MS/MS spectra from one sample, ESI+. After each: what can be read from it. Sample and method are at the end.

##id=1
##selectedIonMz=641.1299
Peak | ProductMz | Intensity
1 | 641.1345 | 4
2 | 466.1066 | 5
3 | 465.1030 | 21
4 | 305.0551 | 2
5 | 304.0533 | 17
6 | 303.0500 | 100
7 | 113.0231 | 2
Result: Tentatively Nelumboside, O=C(O)C1OC(Oc2c(-c3ccc(O)c(O)c3)oc3cc(O)cc(O)c3c2=O)C(O)C(O)C1OC1OC(CO)C(O)C(O)C1O or a related isomer (C27H28O18, [M+H]+). Class: Flavonoids. Elutes at 1.8 min.
Fragment ions: 641.1345 = precursor | 465.1030 = C21H21O12+ | 303.0500 = C15H11O7+

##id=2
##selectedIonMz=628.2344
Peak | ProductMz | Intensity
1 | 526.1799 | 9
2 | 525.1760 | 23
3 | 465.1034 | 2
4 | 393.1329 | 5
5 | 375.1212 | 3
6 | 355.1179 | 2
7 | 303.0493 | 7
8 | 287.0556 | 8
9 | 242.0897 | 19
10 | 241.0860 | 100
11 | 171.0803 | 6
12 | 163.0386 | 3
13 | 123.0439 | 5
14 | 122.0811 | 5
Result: Fragments with one fitting formula: 123.0439 C7H7O2+, 122.0811 C4H12NO3+. Formula: undetermined. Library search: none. Elutes at 2.1 min.

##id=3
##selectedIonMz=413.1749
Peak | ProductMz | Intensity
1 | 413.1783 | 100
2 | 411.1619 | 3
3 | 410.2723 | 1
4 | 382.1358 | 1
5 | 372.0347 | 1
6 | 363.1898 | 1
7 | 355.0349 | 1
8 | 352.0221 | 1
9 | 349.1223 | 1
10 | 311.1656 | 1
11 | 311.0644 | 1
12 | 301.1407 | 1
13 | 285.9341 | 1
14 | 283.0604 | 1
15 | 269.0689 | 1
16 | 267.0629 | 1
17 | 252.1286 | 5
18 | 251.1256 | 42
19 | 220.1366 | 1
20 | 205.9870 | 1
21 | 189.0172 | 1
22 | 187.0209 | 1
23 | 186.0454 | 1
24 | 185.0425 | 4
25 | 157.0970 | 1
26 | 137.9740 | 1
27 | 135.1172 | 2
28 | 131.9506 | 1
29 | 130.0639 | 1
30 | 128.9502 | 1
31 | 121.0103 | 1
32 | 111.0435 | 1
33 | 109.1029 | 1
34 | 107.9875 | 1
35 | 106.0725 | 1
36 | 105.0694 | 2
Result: Ion C18H30NaO9+, likely [M+Na]+ of C18H30O9; structure open. Elutes at 3.4 min.
Fragment ions: 413.1783 = precursor | 251.1256 = C12H20NaO4+ | 185.0425 = C6H10NaO5+ | 135.1172 = C10H15+ | 105.0694 = C8H9+

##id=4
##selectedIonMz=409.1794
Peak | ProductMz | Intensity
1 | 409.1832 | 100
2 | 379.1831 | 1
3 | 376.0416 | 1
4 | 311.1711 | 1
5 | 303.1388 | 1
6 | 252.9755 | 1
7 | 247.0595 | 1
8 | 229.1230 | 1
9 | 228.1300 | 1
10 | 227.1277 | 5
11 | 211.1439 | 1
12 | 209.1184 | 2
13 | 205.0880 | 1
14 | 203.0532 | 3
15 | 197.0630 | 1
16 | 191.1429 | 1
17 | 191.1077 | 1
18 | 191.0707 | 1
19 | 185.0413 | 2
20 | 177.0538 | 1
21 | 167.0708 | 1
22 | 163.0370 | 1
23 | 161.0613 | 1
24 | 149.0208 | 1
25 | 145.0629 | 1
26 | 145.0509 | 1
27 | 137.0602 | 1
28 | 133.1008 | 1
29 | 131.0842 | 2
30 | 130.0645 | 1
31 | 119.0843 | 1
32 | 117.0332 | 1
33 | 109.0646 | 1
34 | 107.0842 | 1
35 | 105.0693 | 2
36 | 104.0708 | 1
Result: Ion C19H30NaO8+, likely [M+Na]+ of C19H30O8; structure open. Elutes at 1.9 min.
Fragment ions: 409.1832 = precursor | 311.1711 = C13H27O8+ (C6H3Na lost) | 227.1277 = C12H19O4+ | 203.0532 = C6H12NaO6+ | 191.1429 = C13H19O+ | 191.0707 = C11H11O3+ | 185.0413 = C6H10NaO5+ | 177.0538 = C10H9O3+ | 167.0708 = C9H11O3+ | 163.0370 = C7H8NaO3+ | 149.0208 = C6H6NaO3+ | 145.0629 = C8H10NaO+ | 137.0602 = C8H9O2+ | 133.1008 = C10H13+ | 117.0332 = C8H5O+ | 109.0646 = C7H9O+ | 105.0693 = C8H9+
Chance of each structure for C19H30O8 [M+Na]+: CC(=O)C=CC12OC1(C)CC(OC1OC(CO)C(O)C(O)C1O)CC2(C)C (6%) | Citroside A, CC(=O)C=C=C1C(C)(C)CC(O)CC1(C)OC1OC(CO)C(O)C(O)C1O (4%) | not listed (90%)

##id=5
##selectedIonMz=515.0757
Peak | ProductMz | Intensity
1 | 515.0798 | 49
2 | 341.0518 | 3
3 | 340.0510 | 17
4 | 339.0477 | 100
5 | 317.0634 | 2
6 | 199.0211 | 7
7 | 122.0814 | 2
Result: Ion C22H20NaO13+, likely [M+Na]+ of C22H20O13; structure open. Class: Flavonoids. Elutes at 2.9 min.
Fragment ions: 515.0798 = precursor | 339.0477 = C16H12NaO7+ | 199.0211 = C6H8NaO6+

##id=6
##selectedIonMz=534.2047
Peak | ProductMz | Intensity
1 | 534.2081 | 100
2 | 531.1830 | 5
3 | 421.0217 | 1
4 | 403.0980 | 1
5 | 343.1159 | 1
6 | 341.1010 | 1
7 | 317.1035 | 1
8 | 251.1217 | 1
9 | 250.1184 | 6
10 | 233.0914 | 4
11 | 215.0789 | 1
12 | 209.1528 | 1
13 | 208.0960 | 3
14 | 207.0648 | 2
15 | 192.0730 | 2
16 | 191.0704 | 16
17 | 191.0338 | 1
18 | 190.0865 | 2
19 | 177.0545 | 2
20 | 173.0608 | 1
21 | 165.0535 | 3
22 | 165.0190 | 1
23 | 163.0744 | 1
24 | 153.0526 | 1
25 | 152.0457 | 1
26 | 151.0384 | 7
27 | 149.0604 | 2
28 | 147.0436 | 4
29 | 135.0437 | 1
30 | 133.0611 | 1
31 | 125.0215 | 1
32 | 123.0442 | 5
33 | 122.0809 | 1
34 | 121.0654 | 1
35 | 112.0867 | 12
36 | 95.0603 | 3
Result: Fragments with one fitting formula: 152.0457 C6H6N3O2+, 123.0442 C7H7O2+, 122.0809 C4H12NO3+, 121.0654 C8H9O+, 112.0867 C5H10N3+, 95.0603 C5H7N2+. Formula: undetermined. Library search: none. Elutes at 1.9 min.

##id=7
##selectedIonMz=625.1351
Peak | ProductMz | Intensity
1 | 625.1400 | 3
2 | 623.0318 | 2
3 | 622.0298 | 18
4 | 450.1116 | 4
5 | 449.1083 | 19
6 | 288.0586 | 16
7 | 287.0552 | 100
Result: Best ion formula, uncertain: C27H29O17+. Elutes at 2.0 min.
Fragment ions: 625.1400 = precursor | 449.1083 = C21H21O11+ | 287.0552 = C15H11O6+
Chance of each structure: Cyanidin 3-(2''-glucuronosylglucoside), O=C(O)C1OC(OC2C(Oc3cc4c(O)cc(O)cc4[o+]c3-c3ccc(O)c(O)c3)OC(CO)C(O)C2O)C(O)C(O)C1O as [M]+ (6%) | O=C(O)C1OC(OCC2OC(Oc3cc(O)c4c(=O)cc(-c5ccc(O)c(O)c5)oc4c3)C(O)C(O)C2O)C(O)C(O)C1O as [M+H]+ (5%) | O=C(O)C1OC(OC2C(Oc3cc(O)c4c(=O)cc(-c5ccc(O)c(O)c5)oc4c3)OC(CO)C(O)C2O)C(O)C(O)C1O as [M+H]+ (3%) | not listed (86%)

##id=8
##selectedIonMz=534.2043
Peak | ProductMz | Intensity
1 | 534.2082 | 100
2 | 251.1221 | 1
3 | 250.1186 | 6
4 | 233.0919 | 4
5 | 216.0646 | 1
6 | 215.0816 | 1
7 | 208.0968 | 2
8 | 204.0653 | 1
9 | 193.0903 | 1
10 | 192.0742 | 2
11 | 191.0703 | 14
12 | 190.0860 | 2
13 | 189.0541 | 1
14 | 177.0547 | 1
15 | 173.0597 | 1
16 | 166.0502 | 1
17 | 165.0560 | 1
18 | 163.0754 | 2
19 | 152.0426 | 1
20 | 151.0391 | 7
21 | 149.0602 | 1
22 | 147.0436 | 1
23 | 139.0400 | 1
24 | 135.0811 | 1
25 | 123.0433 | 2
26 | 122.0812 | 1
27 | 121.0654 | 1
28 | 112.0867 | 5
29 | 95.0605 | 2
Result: Fragments with one fitting formula: 122.0812 C4H12NO3+, 112.0867 C5H10N3+, 95.0605 C5H7N2+. Ranked ion formulas (unconfirmed): C25H32N3O10+ (97% of fragment height). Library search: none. Elutes at 1.8 min.

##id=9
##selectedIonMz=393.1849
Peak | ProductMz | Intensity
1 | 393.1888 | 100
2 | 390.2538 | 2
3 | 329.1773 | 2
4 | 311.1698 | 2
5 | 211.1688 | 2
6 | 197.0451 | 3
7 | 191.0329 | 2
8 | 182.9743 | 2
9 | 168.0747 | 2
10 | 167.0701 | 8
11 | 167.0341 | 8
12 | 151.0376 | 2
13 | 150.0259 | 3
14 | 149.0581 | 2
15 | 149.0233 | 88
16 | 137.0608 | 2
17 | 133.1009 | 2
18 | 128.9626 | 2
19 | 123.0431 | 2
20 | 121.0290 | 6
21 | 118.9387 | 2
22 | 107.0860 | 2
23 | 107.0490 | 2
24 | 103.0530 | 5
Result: Formula: undetermined. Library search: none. Elutes at 2.8 min.

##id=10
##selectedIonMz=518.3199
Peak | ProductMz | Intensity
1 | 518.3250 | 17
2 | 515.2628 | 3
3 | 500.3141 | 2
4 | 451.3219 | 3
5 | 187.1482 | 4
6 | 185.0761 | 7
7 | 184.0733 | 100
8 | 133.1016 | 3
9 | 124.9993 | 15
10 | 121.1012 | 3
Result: Likely the lipid LPC 18:3 (C26H48NO7P, [M+H]+). Elutes at 5.9 min.
Fragment ions: 518.3250 = precursor | 184.0733 = C5H15NO4P+ | 124.9993 = C2H6O4P+

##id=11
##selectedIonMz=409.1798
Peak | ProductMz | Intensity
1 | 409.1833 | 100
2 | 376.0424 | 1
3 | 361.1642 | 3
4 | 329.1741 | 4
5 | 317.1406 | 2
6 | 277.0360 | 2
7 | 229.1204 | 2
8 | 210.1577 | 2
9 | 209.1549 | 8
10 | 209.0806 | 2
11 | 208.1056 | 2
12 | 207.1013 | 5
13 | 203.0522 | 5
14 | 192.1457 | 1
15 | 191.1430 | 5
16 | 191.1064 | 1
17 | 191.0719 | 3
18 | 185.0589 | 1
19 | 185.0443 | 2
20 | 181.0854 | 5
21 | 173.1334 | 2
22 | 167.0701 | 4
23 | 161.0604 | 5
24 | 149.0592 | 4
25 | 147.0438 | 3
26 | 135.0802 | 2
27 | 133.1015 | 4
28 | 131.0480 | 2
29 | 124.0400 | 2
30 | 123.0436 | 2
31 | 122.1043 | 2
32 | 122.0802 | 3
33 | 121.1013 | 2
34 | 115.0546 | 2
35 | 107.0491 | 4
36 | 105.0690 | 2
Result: Best ion formula, uncertain: C19H30NaO8+. Elutes at 2.0 min.
Fragment ions: 409.1833 = precursor | 229.1204 = C13H18NaO2+ | 209.0806 = C11H13O4+ | 207.1013 = C12H15O3+ | 203.0522 = C6H12NaO6+ | 191.1430 = C13H19O+ | 191.1064 = C12H15O2+ | 185.0589 = C12H9O2+ | 185.0443 = C8H9O5+ | 181.0854 = C10H13O3+ | 167.0701 = C9H11O3+ | 161.0604 = C10H9O2+ | 149.0592 = C9H9O2+ | 147.0438 = C9H7O2+ | 135.0802 = C9H11O+ | 133.1015 = C10H13+ | 123.0436 = C7H7O2+ | 121.1013 = C9H13+ | 115.0546 = C9H7+ | 107.0491 = C7H7O+ | 105.0690 = C8H9+

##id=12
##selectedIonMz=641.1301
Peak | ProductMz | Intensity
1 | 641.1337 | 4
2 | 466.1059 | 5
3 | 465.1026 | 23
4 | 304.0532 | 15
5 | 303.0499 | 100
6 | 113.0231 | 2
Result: Tentatively Nelumboside, O=C(O)C1OC(Oc2c(-c3ccc(O)c(O)c3)oc3cc(O)cc(O)c3c2=O)C(O)C(O)C1OC1OC(CO)C(O)C(O)C1O or a related isomer (C27H28O18, [M+H]+). Elutes at 1.7 min.
Fragment ions: 641.1337 = precursor | 465.1026 = C21H21O12+ | 303.0499 = C15H11O7+

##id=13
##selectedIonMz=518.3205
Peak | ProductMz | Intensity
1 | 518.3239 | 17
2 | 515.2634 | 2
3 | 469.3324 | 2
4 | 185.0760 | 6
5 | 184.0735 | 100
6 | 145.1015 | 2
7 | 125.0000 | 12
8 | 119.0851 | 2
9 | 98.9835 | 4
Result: Likely the lipid LPC 18:3 (C26H48NO7P, [M+H]+). Elutes at 5.9 min.
Fragment ions: 518.3239 = precursor | 184.0735 = C5H15NO4P+ | 125.0000 = C2H6O4P+ | 98.9835 = H4O4P+

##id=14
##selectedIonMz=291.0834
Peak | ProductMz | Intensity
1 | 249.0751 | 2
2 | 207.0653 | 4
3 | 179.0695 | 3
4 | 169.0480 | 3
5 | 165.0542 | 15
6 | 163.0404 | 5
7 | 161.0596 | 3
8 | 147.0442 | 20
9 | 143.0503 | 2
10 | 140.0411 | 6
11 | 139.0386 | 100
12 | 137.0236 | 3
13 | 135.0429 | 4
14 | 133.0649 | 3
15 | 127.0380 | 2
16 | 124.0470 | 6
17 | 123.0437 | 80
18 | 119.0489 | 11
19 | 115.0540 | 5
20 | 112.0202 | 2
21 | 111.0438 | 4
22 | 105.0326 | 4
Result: Likely epicatechin, Oc1cc(O)c2c(c1)OC(c1ccc(O)c(O)c1)C(O)C2 (C15H14O6, [M+H]+). Elutes at 1.6 min.
Fragment ions: 207.0653 = C11H11O4+ (C4H4O2 lost) | 165.0542 = C9H9O3+ | 147.0442 = C9H7O2+ | 139.0386 = C7H7O3+ | 123.0437 = C7H7O2+ | 119.0489 = C8H7O+ | 115.0540 = C9H7+ | 111.0438 = C6H7O2+ (*c1ccc(O)c(O)c1)
Chance of each structure for C15H14O6 [M+H]+: epicatechin, Oc1cc(O)c2c(c1)OC(c1ccc(O)c(O)c1)C(O)C2 (82%) | not listed (18%)

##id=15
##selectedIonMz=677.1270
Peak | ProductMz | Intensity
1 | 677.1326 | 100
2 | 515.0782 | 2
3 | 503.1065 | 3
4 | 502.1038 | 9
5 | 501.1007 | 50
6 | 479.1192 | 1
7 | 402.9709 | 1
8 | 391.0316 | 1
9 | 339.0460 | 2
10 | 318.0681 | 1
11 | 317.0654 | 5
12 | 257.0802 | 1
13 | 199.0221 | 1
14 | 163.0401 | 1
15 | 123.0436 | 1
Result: Ion C28H30NaO18+, likely [M+Na]+ of C28H30O18; structure open. Elutes at 2.0 min.
Fragment ions: 677.1326 = precursor | 501.1007 = C22H22NaO12+ | 339.0460 = C16H12NaO7+ | 317.0654 = C16H13O7+

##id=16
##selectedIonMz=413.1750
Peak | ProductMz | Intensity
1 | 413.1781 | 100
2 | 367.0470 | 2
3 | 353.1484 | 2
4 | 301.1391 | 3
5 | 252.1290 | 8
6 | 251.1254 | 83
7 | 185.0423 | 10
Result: Ion C18H30NaO9+, likely [M+Na]+ of C18H30O9; structure open. A better scan would help confirm this. Elutes at 3.4 min.
Fragment ions: 413.1781 = precursor | 251.1254 = C12H20NaO4+ | 185.0423 = C6H10NaO5+

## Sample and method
Species: Alchemilla alpina
Mass spectrometer: maXis
Preparation in this study: Aerial parts freeze-dried, then extracted three times with methanol; analysed by LC-MS on a maXis instrument.
Method: maXis LC-MS
Extract: methanol, 3 extractions
Material: aerial parts (freeze-dried)
Study: Alchemilla alpina aerial extract
